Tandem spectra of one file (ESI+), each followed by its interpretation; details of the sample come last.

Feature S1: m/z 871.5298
90.978 5
118.123 4
185.068 4
226.952 4
277.208 5
283.019 29
284.012 7
299.045 4
500.266 5
577.520 5
611.530 19
612.473 5
612.540 7
615.504 9
803.485 6
804.545 20 C43H81O11P+•
854.725 9
871.531 100 C44H81NaO13P+ precursor
ID: Likely the lipid PI 35:2 (C44H81O13P, [M+Na]+). Estimated probability 0.74.

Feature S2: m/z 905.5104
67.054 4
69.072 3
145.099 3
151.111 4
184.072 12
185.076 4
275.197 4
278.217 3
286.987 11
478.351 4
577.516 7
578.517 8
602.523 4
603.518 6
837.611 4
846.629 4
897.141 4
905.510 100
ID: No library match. No formula scored well. Low-mass fragments fit 67.054 C5H7+.

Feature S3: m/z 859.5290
277.213 5 C16H30NaO2+
278.217 3
283.018 49 C6H13NaO9P+
548.474 5
562.450 2
577.514 5
588.467 2
599.499 4
859.528 100 C43H81NaO13P+ precursor
ID: Likely formula C43H81O13P ([M+Na]+, ion C43H81NaO13P+). Estimated probability 0.84.

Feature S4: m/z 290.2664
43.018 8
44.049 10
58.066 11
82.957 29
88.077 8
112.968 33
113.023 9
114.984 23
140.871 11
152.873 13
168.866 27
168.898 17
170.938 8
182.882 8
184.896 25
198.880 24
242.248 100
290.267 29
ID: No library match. No formula scored well. Low-mass fragments fit 88.077 C4H10NO+, 58.066 C3H8N+, 44.049 C2H6N+, 43.018 C2H3O+.

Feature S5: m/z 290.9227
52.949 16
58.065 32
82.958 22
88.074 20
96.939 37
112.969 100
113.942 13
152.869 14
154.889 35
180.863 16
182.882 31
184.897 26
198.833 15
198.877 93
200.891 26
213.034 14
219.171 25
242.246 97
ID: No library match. No formula scored well. Low-mass fragments fit 58.065 C3H8N+.

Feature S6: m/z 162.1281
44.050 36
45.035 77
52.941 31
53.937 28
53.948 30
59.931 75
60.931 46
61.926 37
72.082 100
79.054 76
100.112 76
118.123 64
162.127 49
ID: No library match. No formula scored well. Low-mass fragments fit 79.054 C6H7+, 72.082 C4H10N+, 44.050 C2H6N+.

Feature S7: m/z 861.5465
81.070 6 C6H9+
95.086 5 C7H11+
260.203 5
261.217 20
313.266 7
549.482 20
550.488 7
573.490 13 C37H65O4+
601.518 100 C39H69O4+
602.521 11
809.701 5
827.714 12
ID: Likely the lipid PI 36:3 (C45H81O13P, [M+H]+). Estimated probability 0.74.

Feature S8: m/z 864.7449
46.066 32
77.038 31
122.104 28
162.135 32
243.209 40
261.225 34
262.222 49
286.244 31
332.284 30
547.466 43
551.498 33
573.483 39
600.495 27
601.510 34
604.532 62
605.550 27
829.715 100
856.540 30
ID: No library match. No formula scored well. Low-mass fragments fit 46.066 C2H8N+.

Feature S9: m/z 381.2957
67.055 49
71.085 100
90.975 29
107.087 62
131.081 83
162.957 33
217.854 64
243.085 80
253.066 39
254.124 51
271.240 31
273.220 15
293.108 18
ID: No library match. No formula scored well. Low-mass fragments fit 71.085 C5H11+, 67.055 C5H7+.

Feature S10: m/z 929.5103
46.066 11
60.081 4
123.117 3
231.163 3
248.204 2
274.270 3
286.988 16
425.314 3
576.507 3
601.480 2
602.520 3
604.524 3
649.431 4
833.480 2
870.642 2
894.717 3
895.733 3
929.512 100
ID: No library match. No formula scored well. Low-mass fragments fit 123.117 C9H15+, 60.081 C3H10N+, 46.066 C2H8N+.

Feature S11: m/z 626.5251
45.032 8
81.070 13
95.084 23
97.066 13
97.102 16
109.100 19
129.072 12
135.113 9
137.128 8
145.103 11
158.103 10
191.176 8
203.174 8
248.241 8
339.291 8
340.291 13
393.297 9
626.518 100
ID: Ion formula probably C33H72NO9+. The call may need more than this one scan.

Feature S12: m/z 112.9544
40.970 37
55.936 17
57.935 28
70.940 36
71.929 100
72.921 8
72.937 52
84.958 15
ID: Reads as inorganic or metal-containing ion. Estimated probability 0.80.

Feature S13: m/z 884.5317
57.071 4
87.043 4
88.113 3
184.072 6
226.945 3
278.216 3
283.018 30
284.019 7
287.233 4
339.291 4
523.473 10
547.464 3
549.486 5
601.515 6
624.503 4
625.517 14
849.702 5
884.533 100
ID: Likely the lipid PI 36:3 (C45H81O13P, [M+Na]+). What was isolated is the M+1 isotope of that ion. Estimated probability 0.83.

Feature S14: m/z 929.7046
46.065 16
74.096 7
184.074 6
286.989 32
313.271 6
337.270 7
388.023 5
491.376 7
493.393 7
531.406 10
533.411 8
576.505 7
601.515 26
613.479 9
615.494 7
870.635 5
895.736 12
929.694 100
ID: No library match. No formula scored well. Low-mass fragments fit 74.096 C4H12N+, 46.065 C2H8N+.

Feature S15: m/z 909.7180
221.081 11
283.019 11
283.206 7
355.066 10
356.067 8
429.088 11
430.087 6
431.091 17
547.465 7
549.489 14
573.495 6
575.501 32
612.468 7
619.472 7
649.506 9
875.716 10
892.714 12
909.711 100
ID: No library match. No formula scored well.

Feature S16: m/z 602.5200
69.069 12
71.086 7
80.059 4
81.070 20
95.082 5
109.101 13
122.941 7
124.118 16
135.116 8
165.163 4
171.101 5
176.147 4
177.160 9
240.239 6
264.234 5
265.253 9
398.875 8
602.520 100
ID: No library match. No formula scored well. Low-mass fragments fit 109.101 C8H13+, 81.070 C6H9+, 71.086 C5H11+, 69.069 C5H9+.

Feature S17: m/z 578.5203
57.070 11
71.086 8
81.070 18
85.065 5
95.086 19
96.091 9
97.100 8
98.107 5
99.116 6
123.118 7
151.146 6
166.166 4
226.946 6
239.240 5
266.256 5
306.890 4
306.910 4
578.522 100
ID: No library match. No formula scored well. Low-mass fragments fit 123.118 C9H15+, 99.116 C7H15+, 95.086 C7H11+, 81.070 C6H9+, 71.086 C5H11+, 57.070 C4H9+.

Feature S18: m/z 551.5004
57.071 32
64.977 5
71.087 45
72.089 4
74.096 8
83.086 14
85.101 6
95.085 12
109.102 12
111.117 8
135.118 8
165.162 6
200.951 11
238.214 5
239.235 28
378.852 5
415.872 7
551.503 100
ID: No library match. No formula scored well. Low-mass fragments fit 135.118 C10H15+, 111.117 C8H15+, 109.102 C8H13+, 95.085 C7H11+, 85.101 C6H13+, 83.086 C6H11+, 74.096 C4H12N+, 57.071 C4H9+.

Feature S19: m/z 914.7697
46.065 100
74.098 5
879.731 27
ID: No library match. No formula scored well. Mass differences fit H2O + NH3 to 879.731. Low-mass fragments fit 46.065 C2H8N+.

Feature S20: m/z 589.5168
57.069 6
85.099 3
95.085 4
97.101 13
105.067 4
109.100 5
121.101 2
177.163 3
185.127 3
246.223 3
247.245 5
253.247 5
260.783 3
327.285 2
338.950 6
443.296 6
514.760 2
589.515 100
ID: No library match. No formula scored well. Low-mass fragments fit 121.101 C9H13+, 97.101 C7H13+, 57.069 C4H9+.

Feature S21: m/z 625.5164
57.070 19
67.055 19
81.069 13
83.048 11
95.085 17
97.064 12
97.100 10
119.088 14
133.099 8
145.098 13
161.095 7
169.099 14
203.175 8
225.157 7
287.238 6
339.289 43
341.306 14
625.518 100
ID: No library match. No formula scored well. Low-mass fragments fit 97.100 C7H13+, 95.085 C7H11+, 67.055 C5H7+, 57.070 C4H9+.

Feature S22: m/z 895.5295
81.069 4 C6H9+
165.163 2 C12H21+
176.146 3
283.017 14
339.284 4 C19H40NaO3+
480.023 2
494.800 4
548.480 2
605.537 2
613.464 4
635.501 15
636.513 4
653.508 3
808.559 2
827.493 3
836.611 2
878.720 4
895.528 100 C46H81NaO13P+ precursor
ID: Likely the lipid PI 37:4 (C46H81O13P, [M+Na]+). Estimated probability 0.74.

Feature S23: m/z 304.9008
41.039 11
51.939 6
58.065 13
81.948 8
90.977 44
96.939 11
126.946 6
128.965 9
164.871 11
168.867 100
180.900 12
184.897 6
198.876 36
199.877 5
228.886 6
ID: Reads as inorganic or metal-containing ion. Estimated probability 0.80.

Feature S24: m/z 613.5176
57.071 10 C4H9+
67.054 14 C5H7+
71.084 14 C5H11+
79.053 31
83.086 10 C6H11+
93.070 16 C7H9+
109.101 15 C8H13+
117.960 16
133.101 11 C10H13+
161.131 25
204.889 14
253.251 13 C17H33O+
269.225 13 C20H29+
327.289 49 C20H39O3+
381.300 12 C23H41O4+
443.325 10
470.347 12
613.519 100 C40H69O4+ precursor
ID: Ion formula probably C40H69O4+. Estimated probability 0.57.

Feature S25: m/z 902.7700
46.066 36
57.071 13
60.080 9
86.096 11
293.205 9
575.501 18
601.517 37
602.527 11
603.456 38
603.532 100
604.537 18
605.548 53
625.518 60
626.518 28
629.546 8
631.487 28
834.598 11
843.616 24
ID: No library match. No formula scored well. Low-mass fragments fit 86.096 C5H12N+, 60.080 C3H10N+, 57.071 C4H9+, 46.066 C2H8N+.

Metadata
Sample origin: Homo sapiens
Mass spectrometer: 6545 Q-TOF LC/MS
Study: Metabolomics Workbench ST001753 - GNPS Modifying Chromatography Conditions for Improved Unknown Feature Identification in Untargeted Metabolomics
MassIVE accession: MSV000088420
